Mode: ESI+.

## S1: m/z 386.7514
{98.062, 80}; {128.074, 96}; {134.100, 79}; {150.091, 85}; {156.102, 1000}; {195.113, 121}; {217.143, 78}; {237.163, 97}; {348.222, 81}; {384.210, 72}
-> By mass alone: 156.102 C8H14NO2+, 150.091 C9H12NO+. No confident formula. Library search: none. Elutes at 2.6 min.

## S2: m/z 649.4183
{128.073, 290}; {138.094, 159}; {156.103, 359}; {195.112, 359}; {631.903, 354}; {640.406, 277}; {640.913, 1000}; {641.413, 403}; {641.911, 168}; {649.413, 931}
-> By mass alone: 156.103 C8H14NO2+. No confident formula. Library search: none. Elutes at 3.1 min.

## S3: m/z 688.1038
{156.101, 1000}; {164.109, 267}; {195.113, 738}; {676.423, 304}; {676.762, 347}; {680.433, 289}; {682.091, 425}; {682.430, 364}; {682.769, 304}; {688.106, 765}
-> No confident formula. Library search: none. Elutes at 3.3 min.

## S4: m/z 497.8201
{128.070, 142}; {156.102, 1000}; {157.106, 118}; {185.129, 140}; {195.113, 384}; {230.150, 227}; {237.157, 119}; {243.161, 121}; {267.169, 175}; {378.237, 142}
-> By mass alone: 156.102 C8H14NO2+. No confident formula. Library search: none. Elutes at 2.8 min.

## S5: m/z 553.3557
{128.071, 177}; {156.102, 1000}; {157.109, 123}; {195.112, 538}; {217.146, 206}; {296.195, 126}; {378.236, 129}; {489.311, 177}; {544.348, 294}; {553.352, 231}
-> By mass alone: 157.109 C6H13N4O+, 156.102 C8H14NO2+, 128.071 C6H10NO2+. No confident formula. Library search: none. Elutes at 2.9 min.

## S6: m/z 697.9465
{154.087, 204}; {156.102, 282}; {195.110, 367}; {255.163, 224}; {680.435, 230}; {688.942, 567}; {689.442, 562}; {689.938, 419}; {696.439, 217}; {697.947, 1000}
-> By mass alone: 156.102 C8H14NO2+. No confident formula. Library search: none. Elutes at 3.1 min.

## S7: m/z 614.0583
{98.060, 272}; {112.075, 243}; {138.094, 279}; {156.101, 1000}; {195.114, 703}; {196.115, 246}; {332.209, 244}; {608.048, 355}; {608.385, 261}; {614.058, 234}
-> By mass alone: 112.075 C6H10NO+, 98.060 C5H8NO+. No confident formula. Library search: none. Elutes at 3.3 min.

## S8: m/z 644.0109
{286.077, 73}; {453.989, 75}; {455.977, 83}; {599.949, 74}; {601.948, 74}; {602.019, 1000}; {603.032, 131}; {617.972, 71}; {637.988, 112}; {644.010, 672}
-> Likely inorganic or metal-containing ion. (p = 0.65). Elutes at 1.6 min.

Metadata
Species named by the depositors: Coral
Acquired on: Q Exactive
Study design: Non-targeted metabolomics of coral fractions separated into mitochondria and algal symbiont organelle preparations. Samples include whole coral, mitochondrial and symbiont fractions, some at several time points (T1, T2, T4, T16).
Title: Coral Organelles
Tags: Coral, non-targted metabolomics
